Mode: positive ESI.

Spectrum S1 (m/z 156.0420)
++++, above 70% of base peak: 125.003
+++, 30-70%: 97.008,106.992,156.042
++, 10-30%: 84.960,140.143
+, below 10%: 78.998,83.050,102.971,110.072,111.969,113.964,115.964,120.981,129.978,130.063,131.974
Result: Fragments with one fitting formula: 83.050 C5H7O+. RT = 21 s

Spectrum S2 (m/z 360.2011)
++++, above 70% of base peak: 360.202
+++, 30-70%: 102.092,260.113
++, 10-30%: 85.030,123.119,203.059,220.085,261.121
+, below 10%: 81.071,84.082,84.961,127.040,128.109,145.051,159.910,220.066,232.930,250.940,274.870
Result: Best ion formula, uncertain: C17H30NO7+. A better scan would help confirm this. (p = 0.83). RT = 22 s.
Fragment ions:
- 360.202: C17H30NO7+ precursor
- 260.113: C11H18NO6+
- 145.051: C6H9O4+
- 127.040: C6H7O3+
- 102.092: C5H12NO+
- 81.071: C6H9+

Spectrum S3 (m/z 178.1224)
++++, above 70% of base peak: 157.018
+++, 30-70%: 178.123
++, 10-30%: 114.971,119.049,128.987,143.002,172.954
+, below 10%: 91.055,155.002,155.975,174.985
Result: The ion is C11H16NO+. A better scan would help confirm this. Much of the strong signal is not assigned to this ion. RT = 22 s

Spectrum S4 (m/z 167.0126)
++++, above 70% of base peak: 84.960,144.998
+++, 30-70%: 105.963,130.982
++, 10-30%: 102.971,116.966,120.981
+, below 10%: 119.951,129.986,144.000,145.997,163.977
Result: Likely inorganic or metal-containing ion. A better scan would help confirm this. (p = 0.78). RT = 22 s

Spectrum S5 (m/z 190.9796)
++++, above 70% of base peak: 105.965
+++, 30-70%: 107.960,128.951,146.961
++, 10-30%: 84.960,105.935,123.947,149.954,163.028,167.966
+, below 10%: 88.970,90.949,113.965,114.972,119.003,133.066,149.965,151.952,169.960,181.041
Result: Likely inorganic or metal-containing ion. (p = 0.80). RT = 23 s

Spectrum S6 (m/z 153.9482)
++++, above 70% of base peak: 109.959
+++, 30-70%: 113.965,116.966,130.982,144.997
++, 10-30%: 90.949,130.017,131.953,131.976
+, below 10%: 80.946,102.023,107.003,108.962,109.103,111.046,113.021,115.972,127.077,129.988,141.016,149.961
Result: Likely inorganic or metal-containing ion. (p = 0.80). RT = 23 s

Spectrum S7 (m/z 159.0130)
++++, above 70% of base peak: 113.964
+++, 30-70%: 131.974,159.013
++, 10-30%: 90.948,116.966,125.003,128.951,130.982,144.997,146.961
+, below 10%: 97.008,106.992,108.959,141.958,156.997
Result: Likely inorganic or metal-containing ion. (p = 0.80). RT = 23 s

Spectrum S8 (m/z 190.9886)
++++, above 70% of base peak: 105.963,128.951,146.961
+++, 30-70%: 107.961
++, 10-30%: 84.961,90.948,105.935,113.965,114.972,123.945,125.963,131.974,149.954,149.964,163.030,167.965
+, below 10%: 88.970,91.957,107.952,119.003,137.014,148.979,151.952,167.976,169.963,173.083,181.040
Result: Likely inorganic or metal-containing ion. (p = 0.80). RT = 23 s

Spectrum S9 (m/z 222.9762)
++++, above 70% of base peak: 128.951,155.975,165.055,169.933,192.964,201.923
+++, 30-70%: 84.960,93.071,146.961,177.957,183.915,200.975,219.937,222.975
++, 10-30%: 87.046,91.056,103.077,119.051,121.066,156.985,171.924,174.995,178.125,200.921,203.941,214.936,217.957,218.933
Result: Likely inorganic or metal-containing ion. (p = 0.80). RT = 24 s

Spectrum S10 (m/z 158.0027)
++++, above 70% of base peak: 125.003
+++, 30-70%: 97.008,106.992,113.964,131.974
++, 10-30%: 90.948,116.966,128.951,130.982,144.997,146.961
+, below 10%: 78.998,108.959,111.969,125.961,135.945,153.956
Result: Likely inorganic or metal-containing ion. (p = 0.80). RT = 25 s

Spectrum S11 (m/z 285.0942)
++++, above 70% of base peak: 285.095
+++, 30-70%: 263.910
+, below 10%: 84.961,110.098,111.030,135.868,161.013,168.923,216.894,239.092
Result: The ion is C11H18NaO7+. This ion alone may not settle the call. RT = 27 s

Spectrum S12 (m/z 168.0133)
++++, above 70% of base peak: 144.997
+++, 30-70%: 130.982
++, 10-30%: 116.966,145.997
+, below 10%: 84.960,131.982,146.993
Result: Likely inorganic or metal-containing ion. A better scan would help confirm this. (p = 0.78). RT = 28 s

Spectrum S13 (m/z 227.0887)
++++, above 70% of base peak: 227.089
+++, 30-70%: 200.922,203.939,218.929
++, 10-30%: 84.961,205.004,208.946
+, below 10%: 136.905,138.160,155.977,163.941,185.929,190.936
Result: Likely inorganic or metal-containing ion. A better scan would help confirm this. (p = 0.78). RT = 28 s

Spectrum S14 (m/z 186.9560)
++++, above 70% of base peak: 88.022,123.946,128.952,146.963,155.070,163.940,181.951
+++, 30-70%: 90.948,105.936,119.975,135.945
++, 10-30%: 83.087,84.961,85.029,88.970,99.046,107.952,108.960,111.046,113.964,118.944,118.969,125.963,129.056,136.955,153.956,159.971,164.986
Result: Likely inorganic or metal-containing ion. (p = 0.65). RT = 28 s

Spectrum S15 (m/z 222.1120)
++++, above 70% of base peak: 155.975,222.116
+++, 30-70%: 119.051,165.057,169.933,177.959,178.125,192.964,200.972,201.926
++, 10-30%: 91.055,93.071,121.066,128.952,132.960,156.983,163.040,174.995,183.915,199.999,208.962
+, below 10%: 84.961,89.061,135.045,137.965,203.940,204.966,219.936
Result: Precursor loses C3H9N to 163.040, C5H7NO3 to 93.071. Fragments with one fitting formula: 91.055 C7H7+. RT = 29 s

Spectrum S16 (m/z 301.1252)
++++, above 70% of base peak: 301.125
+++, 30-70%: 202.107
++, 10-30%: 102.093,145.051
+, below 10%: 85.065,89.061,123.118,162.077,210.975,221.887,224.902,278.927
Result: Best ion formula, uncertain: C10H17N6O5+. This ion alone may not settle the call. (p = 0.50). RT = 30 s.
Fragment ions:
- 301.125: C10H17N6O5+ precursor
- 145.051: C7H5N4+
- 89.061: C4H9O2+
- 85.065: C5H9O+

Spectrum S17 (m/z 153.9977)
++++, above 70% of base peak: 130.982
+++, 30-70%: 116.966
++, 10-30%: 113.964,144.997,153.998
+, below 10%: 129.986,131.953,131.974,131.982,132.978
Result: Likely inorganic or metal-containing ion. (p = 0.80). RT = 30 s

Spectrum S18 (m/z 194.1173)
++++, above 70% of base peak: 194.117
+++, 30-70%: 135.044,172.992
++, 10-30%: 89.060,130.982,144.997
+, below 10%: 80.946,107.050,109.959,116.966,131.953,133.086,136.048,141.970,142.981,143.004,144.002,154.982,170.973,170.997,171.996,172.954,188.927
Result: Best ion formula, uncertain: C11H16NO2+. RT = 32 s

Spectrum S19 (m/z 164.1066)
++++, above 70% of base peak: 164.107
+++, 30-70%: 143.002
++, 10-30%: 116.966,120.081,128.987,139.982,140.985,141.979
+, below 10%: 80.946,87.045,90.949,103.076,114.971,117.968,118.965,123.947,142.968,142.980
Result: Best ion formula, uncertain: C10H14NO+. The call may need more than this one scan. Much of the strong signal is not assigned to this ion. RT = 32 s

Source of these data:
Organism: Homo sapiens
Mass spectrometer: Q Exactive
Preparation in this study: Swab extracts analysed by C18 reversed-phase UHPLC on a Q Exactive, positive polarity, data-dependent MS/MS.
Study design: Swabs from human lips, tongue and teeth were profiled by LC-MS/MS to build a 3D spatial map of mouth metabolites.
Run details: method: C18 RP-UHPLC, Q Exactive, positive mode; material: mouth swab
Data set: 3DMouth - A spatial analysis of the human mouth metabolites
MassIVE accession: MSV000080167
